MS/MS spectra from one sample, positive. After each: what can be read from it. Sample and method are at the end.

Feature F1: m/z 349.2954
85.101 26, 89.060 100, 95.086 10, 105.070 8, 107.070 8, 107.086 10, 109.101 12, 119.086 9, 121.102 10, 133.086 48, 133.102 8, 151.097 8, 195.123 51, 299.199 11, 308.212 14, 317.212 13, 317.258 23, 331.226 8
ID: By mass alone: 151.097 C6H15O4+, 133.102 C10H13+, 133.086 C6H13O3+, 121.102 C9H13+, 119.086 C9H11+, 109.101 C8H13+, 107.086 C8H11+, 107.070 C4H11O3+, 105.070 C8H9+, 95.086 C7H11+, 89.060 C4H9O2+, 85.101 C6H13+. Commonly read as 133.086 (polyethylene glycol unit), 89.060 (polyethylene glycol unit), though other structures fit. tR 10.5 min.

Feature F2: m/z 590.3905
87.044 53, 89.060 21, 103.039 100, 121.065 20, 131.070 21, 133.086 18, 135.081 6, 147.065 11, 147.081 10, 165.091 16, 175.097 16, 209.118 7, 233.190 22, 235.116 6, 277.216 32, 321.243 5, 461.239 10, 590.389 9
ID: By mass alone: 147.065 C6H11O4+, 135.081 C9H11O+, 133.086 C6H13O3+, 131.070 C6H11O3+, 121.065 C8H9O+, 103.039 C4H7O3+, 89.060 C4H9O2+, 87.044 C4H7O2+. Commonly read as 133.086 (polyethylene glycol unit), 89.060 (polyethylene glycol unit), though other structures fit. tR 10.4 min.

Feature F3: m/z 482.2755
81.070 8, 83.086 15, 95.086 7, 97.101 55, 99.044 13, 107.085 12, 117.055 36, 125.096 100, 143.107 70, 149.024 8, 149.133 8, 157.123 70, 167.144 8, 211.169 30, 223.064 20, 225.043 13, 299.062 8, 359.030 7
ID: By mass alone: 167.144 C11H19O+, 157.123 C9H17O2+, 149.133 C11H17+, 143.107 C8H15O2+, 125.096 C8H13O+, 117.055 C5H9O3+, 107.085 C8H11+, 99.044 C5H7O2+, 97.101 C7H13+, 95.086 C7H11+, 83.086 C6H11+, 81.070 C6H9+. tR 10.2 min.

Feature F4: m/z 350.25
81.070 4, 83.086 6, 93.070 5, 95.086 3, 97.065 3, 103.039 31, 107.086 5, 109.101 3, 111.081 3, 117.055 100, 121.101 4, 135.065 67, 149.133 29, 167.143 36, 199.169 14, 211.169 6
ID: By mass alone: 167.143 C11H19O+, 149.133 C11H17+, 135.065 C5H11O4+, 117.055 C5H9O3+, 103.039 C4H7O3+, 83.086 C6H11+. tR 10.3 min.

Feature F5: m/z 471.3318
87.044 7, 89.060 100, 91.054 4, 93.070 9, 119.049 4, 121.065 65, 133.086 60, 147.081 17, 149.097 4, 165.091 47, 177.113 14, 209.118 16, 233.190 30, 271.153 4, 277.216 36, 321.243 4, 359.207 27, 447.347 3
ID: By mass alone: 133.086 C6H13O3+, 121.065 C8H9O+, 93.070 C7H9+, 89.060 C4H9O2+, 87.044 C4H7O2+. Commonly read as 133.086 (polyethylene glycol unit), 89.060 (polyethylene glycol unit), though other structures fit. tR 10.4 min.

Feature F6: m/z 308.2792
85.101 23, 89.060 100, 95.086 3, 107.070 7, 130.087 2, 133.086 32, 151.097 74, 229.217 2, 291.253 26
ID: By mass alone: 151.097 C6H15O4+, 107.070 C4H11O3+, 89.060 C4H9O2+, 85.101 C6H13+. Commonly read as 89.060 (polyethylene glycol unit), though other structures fit. tR 10.3 min.

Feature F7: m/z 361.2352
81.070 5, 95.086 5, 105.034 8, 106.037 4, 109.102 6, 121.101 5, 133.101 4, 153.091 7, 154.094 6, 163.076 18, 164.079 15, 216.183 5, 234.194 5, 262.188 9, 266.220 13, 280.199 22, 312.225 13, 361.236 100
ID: By mass alone: 133.101 C10H13+, 121.101 C9H13+, 109.102 C8H13+, 95.086 C7H11+, 81.070 C6H9+. tR 10.5 min.

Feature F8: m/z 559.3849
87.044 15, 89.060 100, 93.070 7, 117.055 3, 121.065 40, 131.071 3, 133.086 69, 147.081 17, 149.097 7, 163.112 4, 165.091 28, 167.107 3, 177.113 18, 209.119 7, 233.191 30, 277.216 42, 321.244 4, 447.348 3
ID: By mass alone: 149.097 C10H13O+, 133.086 C6H13O3+, 121.065 C8H9O+, 93.070 C7H9+, 89.060 C4H9O2+, 87.044 C4H7O2+. Commonly read as 133.086 (polyethylene glycol unit), 89.060 (polyethylene glycol unit), though other structures fit. tR 10.4 min.

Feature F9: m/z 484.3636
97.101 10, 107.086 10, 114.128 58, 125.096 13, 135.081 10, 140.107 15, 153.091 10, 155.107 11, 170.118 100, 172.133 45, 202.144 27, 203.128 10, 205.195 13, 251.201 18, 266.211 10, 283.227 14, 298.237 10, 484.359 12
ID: By mass alone: 172.133 C9H18NO2+, 170.118 C9H16NO2+, 155.107 C9H15O2+, 140.107 C8H14NO+, 135.081 C9H11O+, 125.096 C8H13O+, 114.128 C7H16N+, 107.086 C8H11+, 97.101 C7H13+. tR 10.5 min.

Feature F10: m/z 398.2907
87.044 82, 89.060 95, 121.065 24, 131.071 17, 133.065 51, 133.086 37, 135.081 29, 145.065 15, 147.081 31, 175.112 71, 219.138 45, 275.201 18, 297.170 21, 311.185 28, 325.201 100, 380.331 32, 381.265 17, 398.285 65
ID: By mass alone: 135.081 C9H11O+, 133.086 C6H13O3+, 131.071 C6H11O3+, 121.065 C8H9O+, 89.060 C4H9O2+, 87.044 C4H7O2+. Commonly read as 133.086 (polyethylene glycol unit), 89.060 (polyethylene glycol unit), though other structures fit. tR 10.2 min.

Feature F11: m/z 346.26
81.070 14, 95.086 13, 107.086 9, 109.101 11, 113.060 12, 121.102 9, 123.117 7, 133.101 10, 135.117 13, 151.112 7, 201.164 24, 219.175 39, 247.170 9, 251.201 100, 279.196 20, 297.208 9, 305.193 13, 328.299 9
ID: By mass alone: 135.117 C10H15+, 133.101 C10H13+, 123.117 C9H15+, 121.102 C9H13+, 113.060 C6H9O2+, 109.101 C8H13+, 107.086 C8H11+, 95.086 C7H11+, 81.070 C6H9+. tR 10.3 min.

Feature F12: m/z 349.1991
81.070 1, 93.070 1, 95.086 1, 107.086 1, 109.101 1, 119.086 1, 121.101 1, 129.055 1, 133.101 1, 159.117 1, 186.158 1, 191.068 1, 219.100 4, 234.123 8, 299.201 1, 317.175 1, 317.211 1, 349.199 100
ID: By mass alone: 159.117 C12H15+, 133.101 C10H13+, 129.055 C6H9O3+, 121.101 C9H13+, 119.086 C9H11+, 109.101 C8H13+, 107.086 C8H11+, 95.086 C7H11+, 93.070 C7H9+, 81.070 C6H9+. tR 10.3 min.

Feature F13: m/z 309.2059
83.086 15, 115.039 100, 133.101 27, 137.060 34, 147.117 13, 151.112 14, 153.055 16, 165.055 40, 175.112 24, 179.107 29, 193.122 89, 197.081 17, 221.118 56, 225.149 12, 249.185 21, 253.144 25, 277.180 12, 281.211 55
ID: By mass alone: 153.055 C8H9O3+, 151.112 C10H15O+, 147.117 C11H15+, 133.101 C10H13+, 115.039 C5H7O3+, 83.086 C6H11+. tR 10.3 min.

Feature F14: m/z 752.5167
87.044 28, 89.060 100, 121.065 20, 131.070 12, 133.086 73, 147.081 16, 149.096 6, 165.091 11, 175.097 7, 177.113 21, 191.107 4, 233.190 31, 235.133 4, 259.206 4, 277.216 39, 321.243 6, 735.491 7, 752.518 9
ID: By mass alone: 149.096 C10H13O+, 133.086 C6H13O3+, 131.070 C6H11O3+, 121.065 C8H9O+, 89.060 C4H9O2+, 87.044 C4H7O2+. Commonly read as 133.086 (polyethylene glycol unit), 89.060 (polyethylene glycol unit), though other structures fit. tR 10.3 min.

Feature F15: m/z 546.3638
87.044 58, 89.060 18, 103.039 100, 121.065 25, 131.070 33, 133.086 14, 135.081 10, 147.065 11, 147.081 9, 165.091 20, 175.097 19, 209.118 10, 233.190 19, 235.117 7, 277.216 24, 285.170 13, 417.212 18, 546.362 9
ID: By mass alone: 147.065 C6H11O4+, 135.081 C9H11O+, 133.086 C6H13O3+, 131.070 C6H11O3+, 121.065 C8H9O+, 103.039 C4H7O3+, 89.060 C4H9O2+, 87.044 C4H7O2+. Commonly read as 89.060 (polyethylene glycol unit), though other structures fit. tR 10.4 min.

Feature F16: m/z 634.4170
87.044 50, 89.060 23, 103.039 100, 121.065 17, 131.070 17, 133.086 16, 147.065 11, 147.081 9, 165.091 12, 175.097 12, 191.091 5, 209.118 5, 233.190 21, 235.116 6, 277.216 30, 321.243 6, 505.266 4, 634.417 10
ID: By mass alone: 147.065 C6H11O4+, 133.086 C6H13O3+, 131.070 C6H11O3+, 121.065 C8H9O+, 103.039 C4H7O3+, 89.060 C4H9O2+, 87.044 C4H7O2+. Commonly read as 133.086 (polyethylene glycol unit), 89.060 (polyethylene glycol unit), though other structures fit. tR 10.3 min.

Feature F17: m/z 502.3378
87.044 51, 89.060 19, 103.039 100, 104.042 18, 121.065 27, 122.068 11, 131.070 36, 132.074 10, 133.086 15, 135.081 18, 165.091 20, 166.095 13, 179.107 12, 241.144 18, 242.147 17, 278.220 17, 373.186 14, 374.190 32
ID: By mass alone: 135.081 C9H11O+, 133.086 C6H13O3+, 131.070 C6H11O3+, 121.065 C8H9O+, 103.039 C4H7O3+, 89.060 C4H9O2+, 87.044 C4H7O2+. Commonly read as 89.060 (polyethylene glycol unit), though other structures fit. tR 10.4 min.

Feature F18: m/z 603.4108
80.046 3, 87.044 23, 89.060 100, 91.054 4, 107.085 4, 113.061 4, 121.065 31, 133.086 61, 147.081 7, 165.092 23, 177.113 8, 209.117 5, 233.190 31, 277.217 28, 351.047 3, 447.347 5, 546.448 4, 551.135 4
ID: By mass alone: 165.092 C10H13O2+, 133.086 C6H13O3+, 121.065 C8H9O+, 89.060 C4H9O2+, 87.044 C4H7O2+. Commonly read as 133.086 (polyethylene glycol unit), 89.060 (polyethylene glycol unit), though other structures fit. tR 10.4 min.

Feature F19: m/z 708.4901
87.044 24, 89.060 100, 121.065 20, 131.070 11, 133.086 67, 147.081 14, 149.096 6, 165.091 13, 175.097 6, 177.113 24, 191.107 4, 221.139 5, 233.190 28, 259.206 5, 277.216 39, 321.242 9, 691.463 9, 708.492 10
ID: By mass alone: 149.096 C10H13O+, 133.086 C6H13O3+, 131.070 C6H11O3+, 121.065 C8H9O+, 89.060 C4H9O2+, 87.044 C4H7O2+. Commonly read as 133.086 (polyethylene glycol unit), 89.060 (polyethylene glycol unit), though other structures fit. tR 10.3 min.

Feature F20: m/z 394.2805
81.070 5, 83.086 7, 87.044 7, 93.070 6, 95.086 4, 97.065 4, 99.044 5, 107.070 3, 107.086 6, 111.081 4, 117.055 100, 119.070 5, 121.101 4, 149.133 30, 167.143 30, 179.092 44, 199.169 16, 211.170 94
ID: By mass alone: 167.143 C11H19O+, 149.133 C11H17+, 119.070 C5H11O3+, 117.055 C5H9O3+, 107.086 C8H11+, 93.070 C7H9+, 87.044 C4H7O2+, 83.086 C6H11+, 81.070 C6H9+. tR 10.3 min.

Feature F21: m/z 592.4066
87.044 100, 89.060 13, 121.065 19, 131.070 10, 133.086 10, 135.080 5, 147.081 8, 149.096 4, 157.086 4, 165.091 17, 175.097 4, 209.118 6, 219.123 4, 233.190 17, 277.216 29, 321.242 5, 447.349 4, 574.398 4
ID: By mass alone: 133.086 C6H13O3+, 131.070 C6H11O3+, 121.065 C8H9O+, 89.060 C4H9O2+, 87.044 C4H7O2+. tR 10.2 min.

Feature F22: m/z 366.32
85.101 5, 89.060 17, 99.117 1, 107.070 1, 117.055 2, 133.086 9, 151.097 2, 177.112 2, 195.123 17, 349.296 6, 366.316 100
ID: By mass alone: 151.097 C6H15O4+, 133.086 C6H13O3+, 117.055 C5H9O3+, 107.070 C4H11O3+, 89.060 C4H9O2+, 85.101 C6H13+. Commonly read as 133.086 (polyethylene glycol unit), 89.060 (polyethylene glycol unit), though other structures fit. tR 10.5 min.

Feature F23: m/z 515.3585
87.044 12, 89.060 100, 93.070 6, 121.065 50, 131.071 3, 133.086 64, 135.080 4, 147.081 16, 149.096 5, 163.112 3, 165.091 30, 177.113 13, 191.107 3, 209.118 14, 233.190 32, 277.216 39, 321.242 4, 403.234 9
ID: By mass alone: 149.096 C10H13O+, 133.086 C6H13O3+, 121.065 C8H9O+, 93.070 C7H9+, 89.060 C4H9O2+, 87.044 C4H7O2+. Commonly read as 133.086 (polyethylene glycol unit), 89.060 (polyethylene glycol unit), though other structures fit. tR 10.4 min.

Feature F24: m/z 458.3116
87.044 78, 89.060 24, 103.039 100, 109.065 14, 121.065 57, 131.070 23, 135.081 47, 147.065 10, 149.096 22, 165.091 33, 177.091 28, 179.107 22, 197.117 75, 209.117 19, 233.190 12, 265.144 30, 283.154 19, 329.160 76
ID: By mass alone: 149.096 C10H13O+, 147.065 C6H11O4+, 135.081 C9H11O+, 131.070 C6H11O3+, 121.065 C8H9O+, 109.065 C7H9O+, 103.039 C4H7O3+, 89.060 C4H9O2+, 87.044 C4H7O2+. Commonly read as 89.060 (polyethylene glycol unit), though other structures fit. tR 10.4 min.

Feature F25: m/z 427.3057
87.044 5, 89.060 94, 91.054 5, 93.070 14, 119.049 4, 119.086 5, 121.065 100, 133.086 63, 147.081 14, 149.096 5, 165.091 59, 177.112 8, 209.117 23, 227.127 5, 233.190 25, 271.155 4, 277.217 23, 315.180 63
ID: By mass alone: 149.096 C10H13O+, 133.086 C6H13O3+, 121.065 C8H9O+, 93.070 C7H9+, 89.060 C4H9O2+, 87.044 C4H7O2+. Commonly read as 133.086 (polyethylene glycol unit), 89.060 (polyethylene glycol unit), though other structures fit. tR 10.4 min.

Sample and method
Source given for the study: environmental samples
MS platform: Q Exactive
Setting: coral reef, Moorea
Material: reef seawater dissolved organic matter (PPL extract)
Extract: solid-phase extraction (PPL)
Study: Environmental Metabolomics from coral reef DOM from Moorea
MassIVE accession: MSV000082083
